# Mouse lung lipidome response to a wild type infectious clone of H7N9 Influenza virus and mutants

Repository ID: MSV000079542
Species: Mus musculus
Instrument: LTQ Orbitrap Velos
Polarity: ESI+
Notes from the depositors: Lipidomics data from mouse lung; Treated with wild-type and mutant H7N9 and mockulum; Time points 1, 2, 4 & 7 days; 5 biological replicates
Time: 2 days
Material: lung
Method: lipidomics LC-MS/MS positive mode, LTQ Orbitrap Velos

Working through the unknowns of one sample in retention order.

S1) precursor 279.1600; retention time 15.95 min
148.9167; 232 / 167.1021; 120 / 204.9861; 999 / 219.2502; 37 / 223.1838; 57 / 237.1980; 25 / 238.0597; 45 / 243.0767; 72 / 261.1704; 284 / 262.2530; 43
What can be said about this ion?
The ion is C16H23O4+. A better scan would help confirm this. Some main peaks are unassigned, so the spectrum may be mixed.

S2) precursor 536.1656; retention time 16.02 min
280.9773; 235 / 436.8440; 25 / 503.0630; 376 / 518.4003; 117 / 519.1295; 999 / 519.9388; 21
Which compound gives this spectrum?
Likely siloxane background ion. A better scan would help confirm this. Estimated probability 0.93.

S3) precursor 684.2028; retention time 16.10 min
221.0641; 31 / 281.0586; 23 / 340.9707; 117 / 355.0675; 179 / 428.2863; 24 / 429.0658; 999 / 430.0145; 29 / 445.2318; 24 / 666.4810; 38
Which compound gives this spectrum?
Likely siloxane background ion. A better scan would help confirm this. Estimated probability 0.93.

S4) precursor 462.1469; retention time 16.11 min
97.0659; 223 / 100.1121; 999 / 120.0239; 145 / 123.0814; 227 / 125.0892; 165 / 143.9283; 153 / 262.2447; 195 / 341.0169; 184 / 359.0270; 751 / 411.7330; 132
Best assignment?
Likely siloxane background ion. Estimated probability 0.95.

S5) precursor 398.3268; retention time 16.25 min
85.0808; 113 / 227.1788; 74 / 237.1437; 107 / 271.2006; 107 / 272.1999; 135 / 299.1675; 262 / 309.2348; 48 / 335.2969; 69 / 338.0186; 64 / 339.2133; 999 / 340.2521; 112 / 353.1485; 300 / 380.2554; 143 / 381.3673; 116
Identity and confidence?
The ion is C23H44NO4+. A better scan would help confirm this. Some main peaks are unassigned, so the spectrum may be mixed.

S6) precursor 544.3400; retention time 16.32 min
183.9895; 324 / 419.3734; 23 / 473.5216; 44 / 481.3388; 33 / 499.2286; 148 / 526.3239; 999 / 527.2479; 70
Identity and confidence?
The ion is C28H51NO7P+. A better scan would help confirm this.

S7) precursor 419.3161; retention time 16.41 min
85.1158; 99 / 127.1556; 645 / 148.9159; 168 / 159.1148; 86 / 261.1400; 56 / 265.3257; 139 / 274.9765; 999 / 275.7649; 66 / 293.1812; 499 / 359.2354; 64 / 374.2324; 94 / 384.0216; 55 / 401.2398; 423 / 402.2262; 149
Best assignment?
Ion formula probably C26H43O4+. A better scan would help confirm this. Some main peaks are unassigned, so the spectrum may be mixed.

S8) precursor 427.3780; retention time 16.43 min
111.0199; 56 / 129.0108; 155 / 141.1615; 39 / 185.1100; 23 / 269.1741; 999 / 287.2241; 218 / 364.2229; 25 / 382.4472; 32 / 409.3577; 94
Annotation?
The ion is C26H51O4+. A better scan would help confirm this. Some main peaks are unassigned, so the spectrum may be mixed.

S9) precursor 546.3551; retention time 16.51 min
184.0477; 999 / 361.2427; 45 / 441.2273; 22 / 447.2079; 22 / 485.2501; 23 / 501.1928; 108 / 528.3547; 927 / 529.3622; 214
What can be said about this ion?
The ion is C28H53NO7P+. A better scan would help confirm this. Some main peaks are unassigned, so the spectrum may be mixed.

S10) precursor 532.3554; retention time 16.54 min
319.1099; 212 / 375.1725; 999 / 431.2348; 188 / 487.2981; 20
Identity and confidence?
Candidate ion formulas, none certain: C31H51NO4P+ (score 0.37, explains 100%). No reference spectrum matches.

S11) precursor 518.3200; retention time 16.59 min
104.1072; 22 / 146.9819; 605 "C2H5NaO4P+" / 313.2740; 335 "C19H37O3+" / 335.2561; 23 / 459.2485; 999 "C21H41NaO7P+ (C3H9N lost)" / 518.3220; 390 "precursor"
Identity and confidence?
C24H50NNaO7P+; most likely C24H50NO7P as [M+Na]+. No structure assigned. Class: Glycerophospholipids. Estimated probability 1.00.

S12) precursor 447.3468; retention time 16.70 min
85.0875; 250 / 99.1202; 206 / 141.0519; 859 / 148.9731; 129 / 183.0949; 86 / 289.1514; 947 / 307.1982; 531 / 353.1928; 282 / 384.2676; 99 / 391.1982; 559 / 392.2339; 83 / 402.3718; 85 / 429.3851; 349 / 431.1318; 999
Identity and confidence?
Ion formula probably C28H47O4+. A better scan would help confirm this. Some main peaks are unassigned, so the spectrum may be mixed.

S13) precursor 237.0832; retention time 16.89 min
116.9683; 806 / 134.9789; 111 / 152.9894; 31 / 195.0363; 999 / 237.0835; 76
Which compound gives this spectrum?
Probably not a sample metabolite as such: calcium adduct ion, CaC8H21O3S+. Estimated probability 0.93.

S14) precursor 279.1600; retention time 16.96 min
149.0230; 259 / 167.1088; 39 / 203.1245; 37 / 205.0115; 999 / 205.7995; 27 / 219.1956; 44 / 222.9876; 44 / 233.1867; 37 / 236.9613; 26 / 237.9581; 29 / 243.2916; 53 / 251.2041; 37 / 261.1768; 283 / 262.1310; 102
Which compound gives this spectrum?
The ion is C16H23O4+. A better scan would help confirm this. Some main peaks are unassigned, so the spectrum may be mixed.

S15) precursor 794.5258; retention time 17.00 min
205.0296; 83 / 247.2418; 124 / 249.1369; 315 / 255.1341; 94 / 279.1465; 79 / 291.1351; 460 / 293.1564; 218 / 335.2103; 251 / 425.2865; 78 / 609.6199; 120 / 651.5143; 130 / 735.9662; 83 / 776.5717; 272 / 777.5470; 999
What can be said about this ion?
The ion is C40H76NO14+. A better scan would help confirm this.

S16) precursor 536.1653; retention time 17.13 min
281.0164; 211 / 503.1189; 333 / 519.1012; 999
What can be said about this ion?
Likely siloxane background ion. A better scan would help confirm this. Estimated probability 0.93.

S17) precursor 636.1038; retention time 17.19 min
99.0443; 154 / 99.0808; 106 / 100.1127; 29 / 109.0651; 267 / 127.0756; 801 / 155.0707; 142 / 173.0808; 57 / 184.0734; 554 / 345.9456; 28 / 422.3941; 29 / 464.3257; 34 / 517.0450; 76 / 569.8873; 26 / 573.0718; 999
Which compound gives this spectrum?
Candidate ion formulas, none certain: C23H26NO20+ (score 0.67, explains 82%). Under C23H26NO20+: peaks explained: 573.0718 C22H21O18+, 517.0450 C19H17O17+, 173.0808 C8H13O4+, 155.0707 C8H11O3+, 127.0756 C7H11O2+, 109.0651 C7H9O+, 99.0808 C6H11O+, 99.0443 C5H7O2+. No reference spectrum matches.

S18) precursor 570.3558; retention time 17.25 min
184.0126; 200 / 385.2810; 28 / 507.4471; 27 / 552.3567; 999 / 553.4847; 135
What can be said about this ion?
The ion is C30H53NO7P+. A better scan would help confirm this. Some main peaks are unassigned, so the spectrum may be mixed.

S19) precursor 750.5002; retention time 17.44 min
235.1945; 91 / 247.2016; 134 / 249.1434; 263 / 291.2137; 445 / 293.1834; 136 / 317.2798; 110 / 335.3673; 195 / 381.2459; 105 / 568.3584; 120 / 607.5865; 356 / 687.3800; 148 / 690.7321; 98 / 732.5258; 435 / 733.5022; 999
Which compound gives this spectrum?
The ion is C38H72NO13+. A better scan would help confirm this.

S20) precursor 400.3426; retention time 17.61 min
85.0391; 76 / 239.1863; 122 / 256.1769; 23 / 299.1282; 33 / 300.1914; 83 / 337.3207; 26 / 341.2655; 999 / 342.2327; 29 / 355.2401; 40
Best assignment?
Ion formula probably C23H46NO4+.

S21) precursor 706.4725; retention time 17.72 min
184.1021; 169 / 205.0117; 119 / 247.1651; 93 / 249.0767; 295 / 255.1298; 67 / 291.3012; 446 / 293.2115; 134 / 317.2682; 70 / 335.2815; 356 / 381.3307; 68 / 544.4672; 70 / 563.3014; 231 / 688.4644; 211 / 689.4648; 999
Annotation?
Ion formula probably C36H68NO12+. A better scan would help confirm this.

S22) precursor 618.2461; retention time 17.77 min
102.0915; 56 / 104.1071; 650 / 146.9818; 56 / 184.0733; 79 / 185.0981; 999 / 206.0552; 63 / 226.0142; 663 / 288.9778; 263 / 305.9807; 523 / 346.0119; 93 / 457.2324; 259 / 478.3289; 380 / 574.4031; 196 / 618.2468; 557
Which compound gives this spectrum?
By mass alone: 104.1071 C5H14NO+, 102.0915 C5H12NO+. Possible markers: 104.1071 (choline). Formula: undetermined. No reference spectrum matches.

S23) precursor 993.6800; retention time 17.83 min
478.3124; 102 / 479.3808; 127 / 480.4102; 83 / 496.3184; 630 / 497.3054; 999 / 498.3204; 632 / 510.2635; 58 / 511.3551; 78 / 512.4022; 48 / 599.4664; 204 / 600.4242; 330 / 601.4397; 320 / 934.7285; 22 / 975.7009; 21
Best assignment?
Ion formula probably C48H101N2O14P2+. The selected precursor is its M+2 isotope peak. Estimated probability 0.70.

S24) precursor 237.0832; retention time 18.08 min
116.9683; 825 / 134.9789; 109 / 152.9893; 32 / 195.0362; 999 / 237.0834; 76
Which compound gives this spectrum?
Probably not a sample metabolite as such: calcium adduct ion, CaC8H21O3S+. Estimated probability 0.93.

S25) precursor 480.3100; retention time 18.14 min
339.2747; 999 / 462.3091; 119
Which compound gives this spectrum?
Ion formula probably C23H47NO7P+. A better scan would help confirm this.

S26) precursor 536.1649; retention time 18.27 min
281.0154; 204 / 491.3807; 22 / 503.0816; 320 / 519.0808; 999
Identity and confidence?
Likely siloxane background ion. A better scan would help confirm this. Estimated probability 0.93.

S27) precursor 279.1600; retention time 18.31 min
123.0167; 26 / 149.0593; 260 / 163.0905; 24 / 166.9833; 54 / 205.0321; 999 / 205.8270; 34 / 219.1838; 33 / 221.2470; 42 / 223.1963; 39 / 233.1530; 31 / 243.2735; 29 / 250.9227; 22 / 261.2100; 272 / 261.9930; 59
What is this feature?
The ion is C16H23O4+. A better scan would help confirm this. Some main peaks are unassigned, so the spectrum may be mixed.

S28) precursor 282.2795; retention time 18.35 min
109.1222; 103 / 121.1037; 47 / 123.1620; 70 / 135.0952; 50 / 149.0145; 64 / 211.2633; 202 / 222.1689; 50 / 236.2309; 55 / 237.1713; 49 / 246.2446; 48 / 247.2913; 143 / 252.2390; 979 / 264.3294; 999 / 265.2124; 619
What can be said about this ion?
Ion formula probably C18H36NO+. Some main peaks are unassigned, so the spectrum may be mixed.

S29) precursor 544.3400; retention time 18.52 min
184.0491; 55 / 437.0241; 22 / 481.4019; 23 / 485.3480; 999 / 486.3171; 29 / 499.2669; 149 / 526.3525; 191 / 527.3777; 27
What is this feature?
The ion is C26H52NNaO7P+. Another ion of the same compound would help confirm this.
